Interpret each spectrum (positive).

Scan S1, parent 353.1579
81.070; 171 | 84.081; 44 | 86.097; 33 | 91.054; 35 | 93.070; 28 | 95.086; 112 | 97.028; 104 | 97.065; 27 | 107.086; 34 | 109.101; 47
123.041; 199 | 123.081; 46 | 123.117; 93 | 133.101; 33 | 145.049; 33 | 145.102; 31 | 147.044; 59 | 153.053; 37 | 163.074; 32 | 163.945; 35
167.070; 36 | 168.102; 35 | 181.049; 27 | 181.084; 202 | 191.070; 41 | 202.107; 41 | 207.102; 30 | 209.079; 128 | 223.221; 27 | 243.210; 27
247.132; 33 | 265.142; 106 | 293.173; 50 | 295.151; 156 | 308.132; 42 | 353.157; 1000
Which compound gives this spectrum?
Fragments with one fitting formula: 133.101 C10H13+, 123.117 C9H15+, 123.081 C8H11O+, 109.101 C8H13+, 107.086 C8H11+, 97.065 C6H9O+, 97.028 C5H5O2+, 95.086 C7H11+, 93.070 C7H9+, 91.054 C7H7+, 86.097 C5H12N+, 84.081 C5H10N+, 81.070 C6H9+. Commonly read as 91.054 (benzyl or tropylium), 86.097 (leucine or isoleucine immonium), 84.081 (lysine or pipecolate immonium), though other structures fit. No confident formula. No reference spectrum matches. Observed at 563 s.

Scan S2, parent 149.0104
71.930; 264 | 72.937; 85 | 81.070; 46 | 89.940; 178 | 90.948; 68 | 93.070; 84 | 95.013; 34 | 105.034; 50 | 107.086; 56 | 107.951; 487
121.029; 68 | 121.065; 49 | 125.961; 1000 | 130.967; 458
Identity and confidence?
No confident formula. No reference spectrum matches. Observed at 368 s.

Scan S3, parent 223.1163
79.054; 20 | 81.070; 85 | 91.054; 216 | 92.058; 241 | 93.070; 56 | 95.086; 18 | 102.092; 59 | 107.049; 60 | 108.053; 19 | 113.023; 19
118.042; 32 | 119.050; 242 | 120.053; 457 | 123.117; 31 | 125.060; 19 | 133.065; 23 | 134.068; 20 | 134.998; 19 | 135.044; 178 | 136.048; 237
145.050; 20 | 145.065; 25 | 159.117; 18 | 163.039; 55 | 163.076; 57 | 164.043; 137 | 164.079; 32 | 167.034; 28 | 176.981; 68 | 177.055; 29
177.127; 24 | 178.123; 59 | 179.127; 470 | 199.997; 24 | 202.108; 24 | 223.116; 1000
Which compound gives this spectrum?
Composition C12H16NO3+; not identified further. The selected precursor is its M+1 isotope peak. Observed at 450 s.

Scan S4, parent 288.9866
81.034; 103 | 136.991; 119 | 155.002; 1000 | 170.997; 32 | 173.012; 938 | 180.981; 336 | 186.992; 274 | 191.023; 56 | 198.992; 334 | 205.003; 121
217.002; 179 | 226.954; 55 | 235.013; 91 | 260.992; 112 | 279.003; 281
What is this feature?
Losses from the precursor: CO to 260.992. Fragments with one fitting formula: 81.034 C5H5O+. Formula candidates: C6H11O9P2+ (74% of fragment height). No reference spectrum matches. Observed at 434 s.

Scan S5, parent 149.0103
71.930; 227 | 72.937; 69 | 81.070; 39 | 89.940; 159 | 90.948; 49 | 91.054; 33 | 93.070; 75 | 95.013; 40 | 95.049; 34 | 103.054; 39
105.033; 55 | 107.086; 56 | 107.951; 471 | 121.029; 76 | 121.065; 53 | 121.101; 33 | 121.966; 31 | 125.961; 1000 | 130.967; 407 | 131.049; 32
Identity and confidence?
No confident formula. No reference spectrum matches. Observed at 435 s.

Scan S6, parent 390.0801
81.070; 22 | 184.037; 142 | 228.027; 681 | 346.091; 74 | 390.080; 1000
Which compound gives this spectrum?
Losses from the precursor: CO2 to 346.091, C6H10O5 to 228.027. Formula candidates: C11H21NO12P+ (96% of fragment height); C16H17NNaO9+ (100% of fragment height). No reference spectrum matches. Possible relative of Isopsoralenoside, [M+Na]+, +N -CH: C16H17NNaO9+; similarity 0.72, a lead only. Observed at 582 s.

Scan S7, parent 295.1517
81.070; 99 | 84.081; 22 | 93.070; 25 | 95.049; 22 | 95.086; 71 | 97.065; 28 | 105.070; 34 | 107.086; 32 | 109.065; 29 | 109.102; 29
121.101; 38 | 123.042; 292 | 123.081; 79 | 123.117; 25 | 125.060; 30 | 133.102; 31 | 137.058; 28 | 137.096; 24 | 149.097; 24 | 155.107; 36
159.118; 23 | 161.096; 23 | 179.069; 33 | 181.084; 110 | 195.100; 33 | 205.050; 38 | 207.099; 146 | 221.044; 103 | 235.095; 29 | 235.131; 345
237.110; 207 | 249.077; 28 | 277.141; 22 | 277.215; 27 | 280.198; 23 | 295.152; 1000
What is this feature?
C14H24NaO5+; most likely C14H24O5 as [M+Na]+. No structure assigned. Confidence 0.70. Observed at 558 s.
Assigned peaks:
- m/z 81.070 C6H9+
- m/z 93.070 C7H9+
- m/z 95.049 C6H7O+
- m/z 95.086 C7H11+
- m/z 97.065 C6H9O+ (C8H15NaO4 lost)
- m/z 105.070 C8H9+ (C6H15NaO5 lost)
- m/z 107.086 C8H11+ (C6H13NaO5 lost)
- m/z 109.065 C7H9O+ (C7H15NaO4 lost)
- m/z 109.102 C8H13+ (C6H11NaO5 lost)
- m/z 121.101 C9H13+ (C5H11NaO5 lost)
- m/z 123.042 C5H8NaO2+ (C9H16O3 lost)
- m/z 123.081 C8H11O+ (C6H13NaO4 lost)
- m/z 123.117 C9H15+ (C5H9NaO5 lost)
- m/z 125.060 C7H9O2+ (C7H15NaO3 lost)
- m/z 133.102 C10H13+ (C4H11NaO5 lost)
- m/z 137.058 C6H10NaO2+ (C8H14O3 lost)
- m/z 137.096 C9H13O+ (C5H11NaO4 lost)
- m/z 149.097 C10H13O+ (C4H11NaO4 lost)
- m/z 155.107 C9H15O2+ (C5H9NaO3 lost)
- m/z 159.118 C12H15+ (C2H9NaO5 lost)
- m/z 161.096 C11H13O+ (C3H11NaO4 lost)
- m/z 179.069 C8H12NaO3+ (C6H12O2 lost)
- m/z 181.084 C8H14NaO3+ (C6H10O2 lost)
- m/z 195.100 C9H16NaO3+ (C5H8O2 lost)
- m/z 207.099 C10H16NaO3+ (C4H8O2 lost)
- m/z 235.095 C11H16NaO4+ (C3H8O lost)
- m/z 235.131 C12H20NaO3+ (C2H4O2 lost)
- m/z 237.110 C11H18NaO4+ (C3H6O lost)
- m/z 277.141 C14H22NaO4+ (H2O lost)
- m/z 295.152 precursor

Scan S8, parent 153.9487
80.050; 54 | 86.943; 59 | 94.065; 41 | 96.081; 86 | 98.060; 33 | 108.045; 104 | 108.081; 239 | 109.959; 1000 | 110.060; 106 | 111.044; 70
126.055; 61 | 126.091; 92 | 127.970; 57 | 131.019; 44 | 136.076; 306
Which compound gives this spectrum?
Losses from the precursor: CO2 to 109.959. No confident formula. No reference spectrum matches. Observed at 55 s.

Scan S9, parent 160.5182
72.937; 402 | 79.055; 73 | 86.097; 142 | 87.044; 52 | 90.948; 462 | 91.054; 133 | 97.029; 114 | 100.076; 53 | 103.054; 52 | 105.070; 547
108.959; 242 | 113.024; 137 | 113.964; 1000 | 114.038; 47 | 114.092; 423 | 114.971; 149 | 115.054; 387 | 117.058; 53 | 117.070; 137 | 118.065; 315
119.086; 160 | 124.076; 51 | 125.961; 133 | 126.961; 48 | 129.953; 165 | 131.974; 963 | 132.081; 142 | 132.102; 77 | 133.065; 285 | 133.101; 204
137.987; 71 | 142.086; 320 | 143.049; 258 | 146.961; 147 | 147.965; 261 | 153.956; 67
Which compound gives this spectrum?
No confident formula. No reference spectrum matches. Observed at 386 s.

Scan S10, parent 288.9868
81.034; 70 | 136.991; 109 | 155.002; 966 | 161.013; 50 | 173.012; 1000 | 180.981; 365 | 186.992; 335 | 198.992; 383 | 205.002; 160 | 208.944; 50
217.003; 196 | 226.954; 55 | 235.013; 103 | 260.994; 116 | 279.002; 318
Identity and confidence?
Losses from the precursor: CO to 260.994. Fragments with one fitting formula: 81.034 C5H5O+. Formula candidates: C7H5N4O7S+ (77% of fragment height). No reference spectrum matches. Observed at 378 s.

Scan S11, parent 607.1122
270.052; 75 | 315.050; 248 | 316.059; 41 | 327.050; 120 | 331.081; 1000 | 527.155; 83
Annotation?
Formula candidates: C27H27O14S+ (97% of fragment height). If right, neutral C27H26O14S, [M+H]+. Under C27H27O14S+: fragments: 527.155 C27H27O11+, 331.081 C17H15O7+, 327.050 C17H11O7+, 315.050 C16H11O7+. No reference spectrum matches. Observed at 562 s.

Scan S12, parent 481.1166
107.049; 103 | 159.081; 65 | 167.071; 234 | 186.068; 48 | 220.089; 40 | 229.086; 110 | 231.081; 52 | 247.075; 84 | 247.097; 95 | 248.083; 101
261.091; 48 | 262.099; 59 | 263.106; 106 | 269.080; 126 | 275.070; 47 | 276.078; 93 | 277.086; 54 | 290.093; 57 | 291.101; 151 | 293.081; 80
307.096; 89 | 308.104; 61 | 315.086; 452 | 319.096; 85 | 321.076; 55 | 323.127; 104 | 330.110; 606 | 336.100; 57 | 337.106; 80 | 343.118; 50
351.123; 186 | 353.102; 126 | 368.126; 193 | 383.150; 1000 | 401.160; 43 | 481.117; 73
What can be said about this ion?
Reads as metal adduct ion. Confidence 0.57. Observed at 608 s.

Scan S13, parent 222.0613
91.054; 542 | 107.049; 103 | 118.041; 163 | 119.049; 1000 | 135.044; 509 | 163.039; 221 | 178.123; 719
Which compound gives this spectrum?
No confident formula. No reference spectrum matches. Observed at 356 s.

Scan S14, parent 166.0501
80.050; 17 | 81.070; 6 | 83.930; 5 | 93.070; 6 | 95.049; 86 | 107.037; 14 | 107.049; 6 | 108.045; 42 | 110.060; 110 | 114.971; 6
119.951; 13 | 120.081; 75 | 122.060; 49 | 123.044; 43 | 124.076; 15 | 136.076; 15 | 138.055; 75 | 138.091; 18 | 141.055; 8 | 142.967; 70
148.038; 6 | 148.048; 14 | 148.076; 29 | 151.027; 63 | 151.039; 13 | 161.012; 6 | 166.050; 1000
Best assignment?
C8H8NO3+; most likely C8H7NO3 as [M+H]+. No structure assigned. Confidence 0.87. Observed at 134 s.
Structure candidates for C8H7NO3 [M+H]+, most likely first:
- Coixol, COc1ccc2nc(O)oc2c1: 45%
- 5-methoxy-3H-1,3-benzoxazol-2-one, COc1ccc2oc(=O)[nH]c2c1: 11%
- something else: 44%
Assigned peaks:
- m/z 80.050 C5H6N+ (C3H2O3 lost)
- m/z 95.049 C6H7O+ (C2HNO2 lost)
- m/z 107.037 C6H5NO+•
- m/z 107.049 C7H7O+ (CHNO2 lost)
- m/z 108.045 C6H6NO+ (C2H2O2 lost)
- m/z 110.060 C6H8NO+ (C2O2 lost)
- m/z 122.060 C7H8NO+ (CO2 lost)
- m/z 123.044 C7H7O2+ (HNCO lost)
- m/z 138.055 C7H8NO2+ (CO lost)
- m/z 151.027 C7H5NO3+•
- m/z 166.050 precursor

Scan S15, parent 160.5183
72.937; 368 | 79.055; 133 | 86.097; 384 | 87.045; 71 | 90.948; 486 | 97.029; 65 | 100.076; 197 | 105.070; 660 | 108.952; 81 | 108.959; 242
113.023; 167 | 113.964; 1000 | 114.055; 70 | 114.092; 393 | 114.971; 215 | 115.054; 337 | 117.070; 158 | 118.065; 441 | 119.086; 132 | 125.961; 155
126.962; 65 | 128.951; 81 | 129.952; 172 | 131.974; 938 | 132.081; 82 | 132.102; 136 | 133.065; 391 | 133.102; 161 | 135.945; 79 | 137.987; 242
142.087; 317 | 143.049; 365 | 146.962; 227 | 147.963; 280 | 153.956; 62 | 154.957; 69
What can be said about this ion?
No confident formula. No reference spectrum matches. Observed at 427 s.

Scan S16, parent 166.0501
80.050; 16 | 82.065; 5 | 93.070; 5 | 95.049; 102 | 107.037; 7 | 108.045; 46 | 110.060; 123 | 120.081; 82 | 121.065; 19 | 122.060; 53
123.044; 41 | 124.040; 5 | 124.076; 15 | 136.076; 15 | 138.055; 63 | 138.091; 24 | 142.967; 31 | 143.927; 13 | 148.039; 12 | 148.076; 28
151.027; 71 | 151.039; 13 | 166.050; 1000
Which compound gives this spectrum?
C8H8NO3+; most likely C8H7NO3 as [M+H]+. No structure assigned. Confidence 0.87. Observed at 403 s.
Structure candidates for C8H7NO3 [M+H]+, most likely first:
- Coixol, COc1ccc2nc(O)oc2c1: 45%
- 5-methoxy-3H-1,3-benzoxazol-2-one, COc1ccc2oc(=O)[nH]c2c1: 11%
- something else: 44%
Assigned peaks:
- m/z 80.050 C5H6N+ (C3H2O3 lost)
- m/z 82.065 C5H8N+ (C3O3 lost)
- m/z 95.049 C6H7O+ (C2HNO2 lost)
- m/z 108.045 C6H6NO+ (C2H2O2 lost)
- m/z 110.060 C6H8NO+ (C2O2 lost)
- m/z 122.060 C7H8NO+ (CO2 lost)
- m/z 123.044 C7H7O2+ (HNCO lost)
- m/z 124.040 C6H6NO2+ (C2H2O lost)
- m/z 138.055 C7H8NO2+ (CO lost)
- m/z 148.039 C8H6NO2+ (H2O lost)
- m/z 151.027 C7H5NO3+•
- m/z 166.050 precursor

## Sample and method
MS platform: Q Exactive
Run type: blank
Method: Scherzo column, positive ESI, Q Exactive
Title: Tomato Endophyte Positive Mode
